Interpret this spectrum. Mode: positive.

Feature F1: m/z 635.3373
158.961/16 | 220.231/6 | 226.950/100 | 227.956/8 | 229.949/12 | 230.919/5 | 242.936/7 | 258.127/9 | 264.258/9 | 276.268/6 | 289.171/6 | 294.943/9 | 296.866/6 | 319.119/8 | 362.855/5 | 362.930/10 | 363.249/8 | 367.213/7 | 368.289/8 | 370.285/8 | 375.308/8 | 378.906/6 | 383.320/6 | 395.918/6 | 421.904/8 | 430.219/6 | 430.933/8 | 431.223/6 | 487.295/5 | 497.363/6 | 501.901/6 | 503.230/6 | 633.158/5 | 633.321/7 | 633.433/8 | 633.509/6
Best ion formula, uncertain: C30H47N6O9+. The call may need more than this one scan. Some main peaks are unassigned, so the spectrum may be mixed. Eluted at 546 s.

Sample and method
Source given for the study: Scleractinia
Acquired on: maXis
Preparation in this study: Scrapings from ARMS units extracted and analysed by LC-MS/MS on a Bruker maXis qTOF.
Method: maXis qTOF LC-MS
Material: ARMS unit scrapings
Setting: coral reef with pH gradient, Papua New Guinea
Title: Papua New Guinea pH gradient ARMS
